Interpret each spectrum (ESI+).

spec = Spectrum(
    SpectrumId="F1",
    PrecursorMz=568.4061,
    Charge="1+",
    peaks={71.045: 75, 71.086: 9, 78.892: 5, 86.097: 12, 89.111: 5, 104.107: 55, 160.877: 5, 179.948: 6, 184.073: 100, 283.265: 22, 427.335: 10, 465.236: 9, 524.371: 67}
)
Low-mass fragments fit 104.107 C5H14NO+, 86.097 C5H12N+, 71.086 C5H11+. RT 12.5 min.

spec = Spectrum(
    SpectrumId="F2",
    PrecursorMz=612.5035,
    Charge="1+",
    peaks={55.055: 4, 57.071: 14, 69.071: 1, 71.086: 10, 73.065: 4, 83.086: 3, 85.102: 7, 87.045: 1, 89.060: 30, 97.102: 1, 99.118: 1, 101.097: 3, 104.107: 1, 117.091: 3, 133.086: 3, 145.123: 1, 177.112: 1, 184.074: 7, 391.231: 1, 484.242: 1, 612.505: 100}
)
[M+NH4]+ of C32H66O9; a weak lead is CCCCCCCCCCCCOCCOCCOCCOCCOCCOCCOCCOCCOCCCC or something close to it. Likely class: Organooxygen compounds. Estimated probability 0.65. RT 12.5 min.
Ranked candidates for C32H66O9 [M+NH4]+: CCCCCCCCCCCCOCCOCCOCCOCCOCCOCCOCCOCCOCCCC 0.65; CCCCCCCCCCCCCCCCOCCOCCOCCOCCOCCOCCOCCOCCO 0.04; not listed 0.31
Fragment ions: 55.055: C4H7+; 57.071: C4H9+; 71.086: C5H11+; 73.065: C4H9O+; 83.086: C6H11+; 85.102: C6H13+; 101.097: C6H13O+; 117.091: C6H13O2+; 612.505: precursor

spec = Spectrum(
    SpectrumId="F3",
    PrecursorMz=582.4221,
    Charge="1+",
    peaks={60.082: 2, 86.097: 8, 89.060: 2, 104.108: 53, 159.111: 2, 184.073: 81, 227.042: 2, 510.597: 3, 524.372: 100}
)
Low-mass fragments fit 104.108 C5H14NO+, 86.097 C5H12N+. RT 12.5 min.

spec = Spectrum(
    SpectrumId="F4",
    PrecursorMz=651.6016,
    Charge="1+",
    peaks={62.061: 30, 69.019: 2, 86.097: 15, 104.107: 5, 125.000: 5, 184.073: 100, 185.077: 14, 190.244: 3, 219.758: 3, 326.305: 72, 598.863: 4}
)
The ion at 326.305 would be the monomer if this is a proton-bound dimer. Low-mass fragments fit 104.107 C5H14NO+, 86.097 C5H12N+, 62.061 C2H8NO+. RT 12.5 min.

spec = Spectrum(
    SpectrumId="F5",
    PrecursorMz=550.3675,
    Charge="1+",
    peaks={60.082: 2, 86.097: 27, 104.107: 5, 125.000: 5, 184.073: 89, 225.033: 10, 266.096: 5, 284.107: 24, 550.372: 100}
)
Low-mass fragments fit 104.107 C5H14NO+, 86.097 C5H12N+. RT 12.5 min.

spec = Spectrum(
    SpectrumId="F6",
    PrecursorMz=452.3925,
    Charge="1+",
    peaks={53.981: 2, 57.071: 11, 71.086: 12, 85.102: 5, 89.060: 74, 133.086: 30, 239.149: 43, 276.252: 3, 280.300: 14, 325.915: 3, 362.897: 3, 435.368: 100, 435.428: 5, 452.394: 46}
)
[M+NH4]+ of C24H50O6; a weak lead is CCCCCCCCCCCCCCOCCOCCOCCOCCOCCO or something close to it. Likely class: Organooxygen compounds. Estimated probability 0.51. RT 12.5 min.
Ranked candidates for C24H50O6 [M+NH4]+: CCCCCCCCCCCCCCOCCOCCOCCOCCOCCO 0.51; not listed 0.49
Fragment ions: 57.071: C4H9+; 71.086: C5H11+; 85.102: C6H13+; 239.149: C10H23O6+; 435.368: C24H51O6+ (loss of NH3); 452.394: precursor

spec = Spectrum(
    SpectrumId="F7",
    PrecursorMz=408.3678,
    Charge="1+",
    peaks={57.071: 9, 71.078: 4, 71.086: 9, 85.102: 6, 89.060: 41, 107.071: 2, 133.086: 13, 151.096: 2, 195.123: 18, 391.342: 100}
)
[M+NH4]+ of C22H46O5; a weak lead is 2-[2-[2-(2-tetradecoxyethoxy)ethoxy]ethoxy]ethanol, CCCCCCCCCCCCCCOCCOCCOCCOCCO or something close to it. Likely class: Organooxygen compounds. Estimated probability 0.67. RT 12.6 min.
Ranked candidates for C22H46O5 [M+NH4]+: 2-[2-[2-(2-tetradecoxyethoxy)ethoxy]ethoxy]ethanol, CCCCCCCCCCCCCCOCCOCCOCCOCCO 0.67; not listed 0.33
Fragment ions: 57.071: C4H9+; 71.086: C5H11+; 85.102: C6H13+; 195.123: C8H19O5+; 391.342: C22H47O5+ (loss of NH3)

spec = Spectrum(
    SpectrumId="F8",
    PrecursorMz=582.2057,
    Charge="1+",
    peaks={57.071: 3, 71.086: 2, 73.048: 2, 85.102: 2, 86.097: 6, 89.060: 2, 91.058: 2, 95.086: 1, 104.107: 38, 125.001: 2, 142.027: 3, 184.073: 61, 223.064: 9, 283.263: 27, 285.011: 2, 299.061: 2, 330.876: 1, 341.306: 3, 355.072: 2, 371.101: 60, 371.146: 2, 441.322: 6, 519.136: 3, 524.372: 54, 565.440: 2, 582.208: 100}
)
Likely siloxane background ion. A better scan would help confirm this. Estimated probability 0.89. RT 12.6 min.

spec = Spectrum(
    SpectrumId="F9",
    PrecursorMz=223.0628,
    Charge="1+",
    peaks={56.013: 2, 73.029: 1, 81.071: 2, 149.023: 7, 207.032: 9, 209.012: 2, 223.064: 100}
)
Likely siloxane background ion. Estimated probability 0.95. RT 12.6 min.

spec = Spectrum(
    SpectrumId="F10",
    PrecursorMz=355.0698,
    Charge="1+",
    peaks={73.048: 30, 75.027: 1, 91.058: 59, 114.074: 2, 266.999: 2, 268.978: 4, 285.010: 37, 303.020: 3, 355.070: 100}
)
Likely siloxane background ion. Estimated probability 0.95. RT 12.6 min.

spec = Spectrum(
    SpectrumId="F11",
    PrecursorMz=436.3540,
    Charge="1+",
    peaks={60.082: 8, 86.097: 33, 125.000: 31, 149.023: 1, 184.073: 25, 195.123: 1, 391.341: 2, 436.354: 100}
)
[M+H]+ of C23H50NO4P; a weak lead is 2-[hydroxy(octadecoxy)phosphoryl]oxyethyl-trimethylazanium, CCCCCCCCCCCCCCCCCCOP(=O)([O-])OCC[N+](C)(C)C or something close to it. Estimated probability 0.69. RT 12.6 min.
Ranked candidates for C23H50NO4P [M+H]+: 2-[hydroxy(octadecoxy)phosphoryl]oxyethyl-trimethylazanium, CCCCCCCCCCCCCCCCCCOP(=O)([O-])OCC[N+](C)(C)C 0.69; not listed 0.31
Fragment ions: 60.082: C3H10N+; 86.097: C5H12N+; 125.000: C2H6O4P+; 436.354: precursor

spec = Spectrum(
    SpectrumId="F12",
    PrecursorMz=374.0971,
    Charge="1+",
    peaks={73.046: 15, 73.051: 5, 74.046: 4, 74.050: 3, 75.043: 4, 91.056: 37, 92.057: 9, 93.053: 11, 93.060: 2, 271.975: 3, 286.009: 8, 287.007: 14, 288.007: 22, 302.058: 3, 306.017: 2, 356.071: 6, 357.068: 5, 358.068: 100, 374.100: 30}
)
Candidate ion formulas, none certain: C15H18F2N3O4S+ (53% of fragment height). The first would be C15H17F2N3O4S as [M+H]+. Under C15H18F2N3O4S+: peaks explained: 358.068 C14H14F2N3O4S+, 286.009 C10H6F2N3O3S+, 91.056 C4H8FO+, 73.046 C4H6F+. RT 12.6 min.

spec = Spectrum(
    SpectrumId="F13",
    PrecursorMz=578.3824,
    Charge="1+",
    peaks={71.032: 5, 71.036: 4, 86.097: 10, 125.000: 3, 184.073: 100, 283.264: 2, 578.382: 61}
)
Ion C29H57NO8P+, likely [M+H]+ of C29H56NO8P; structure open. Likely class: Glycerophospholipids. Estimated probability 0.81. RT 12.6 min.
Fragment ions: 86.097: C5H12N+; 578.382: precursor

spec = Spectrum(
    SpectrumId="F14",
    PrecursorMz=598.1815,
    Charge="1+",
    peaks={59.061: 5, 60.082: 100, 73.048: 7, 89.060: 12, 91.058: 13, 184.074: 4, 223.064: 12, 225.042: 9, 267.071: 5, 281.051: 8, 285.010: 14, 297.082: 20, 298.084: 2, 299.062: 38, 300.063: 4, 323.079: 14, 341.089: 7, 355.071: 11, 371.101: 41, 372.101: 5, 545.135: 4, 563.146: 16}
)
Mass differences fit H2O + NH3 to 563.146. Low-mass fragments fit 89.060 C4H9O2+, 60.082 C3H10N+, 59.061 C2H7N2+. RT 12.6 min.

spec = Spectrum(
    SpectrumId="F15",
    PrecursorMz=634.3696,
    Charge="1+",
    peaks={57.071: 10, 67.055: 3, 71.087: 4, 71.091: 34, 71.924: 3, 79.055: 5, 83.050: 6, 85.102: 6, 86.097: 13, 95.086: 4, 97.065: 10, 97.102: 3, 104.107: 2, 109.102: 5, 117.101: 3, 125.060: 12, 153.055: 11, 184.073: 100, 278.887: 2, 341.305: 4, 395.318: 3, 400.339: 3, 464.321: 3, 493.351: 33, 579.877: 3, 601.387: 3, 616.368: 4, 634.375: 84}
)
Mass differences fit C2H8NO4P to 493.351. Low-mass fragments fit 125.060 C7H9O2+, 109.102 C8H13+, 97.065 C6H9O+, 86.097 C5H12N+, 85.102 C6H13+, 83.050 C5H7O+, 57.071 C4H9+. RT 12.6 min.

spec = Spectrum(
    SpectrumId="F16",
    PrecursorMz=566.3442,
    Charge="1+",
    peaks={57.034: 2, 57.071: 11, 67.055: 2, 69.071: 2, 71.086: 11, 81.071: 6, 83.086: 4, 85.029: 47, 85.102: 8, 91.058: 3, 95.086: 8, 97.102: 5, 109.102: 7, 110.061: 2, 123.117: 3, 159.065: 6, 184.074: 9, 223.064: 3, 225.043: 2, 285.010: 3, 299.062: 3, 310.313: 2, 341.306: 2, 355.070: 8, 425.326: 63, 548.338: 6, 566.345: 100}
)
Ion formula C27H53NO9P+; adduct and structure open. Estimated probability 0.96. RT 12.7 min.
Fragment ions: 57.071: C4H9+; 71.086: C5H11+; 81.071: C6H9+; 83.086: C6H11+; 85.029: C4H5O2+; 85.102: C6H13+; 95.086: C7H11+; 97.102: C7H13+; 109.102: C8H13+; 159.065: C7H11O4+; 548.338: C27H51NO8P+ (loss of H2O); 566.345: precursor

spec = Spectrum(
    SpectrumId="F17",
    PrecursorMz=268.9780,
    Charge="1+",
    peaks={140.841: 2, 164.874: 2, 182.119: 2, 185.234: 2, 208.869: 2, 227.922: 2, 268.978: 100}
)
Likely inorganic or metal-containing ion. Estimated probability 0.65. RT 12.7 min.

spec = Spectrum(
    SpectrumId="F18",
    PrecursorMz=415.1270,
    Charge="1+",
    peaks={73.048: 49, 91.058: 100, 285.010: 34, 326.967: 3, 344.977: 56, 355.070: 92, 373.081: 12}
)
Likely siloxane background ion. Estimated probability 0.95. RT 12.7 min.

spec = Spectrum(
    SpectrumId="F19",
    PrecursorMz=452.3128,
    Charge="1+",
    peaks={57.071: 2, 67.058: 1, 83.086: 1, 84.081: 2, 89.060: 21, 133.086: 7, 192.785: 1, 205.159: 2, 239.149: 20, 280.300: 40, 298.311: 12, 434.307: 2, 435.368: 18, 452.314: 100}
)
Low-mass fragments fit 133.086 C6H13O3+, 89.060 C4H9O2+, 84.081 C5H10N+. RT 12.7 min.

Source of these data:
Organism: Mus musculus
Acquired on: Q Exactive
Extract: chloroform lipid extract, 3x diluted
Material: whole brain
Method: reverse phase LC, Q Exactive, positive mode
Genotype: wild type
Title: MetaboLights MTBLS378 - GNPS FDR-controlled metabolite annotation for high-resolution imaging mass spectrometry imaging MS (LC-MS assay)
Tags: GNPS Metabolomics MetaboLights
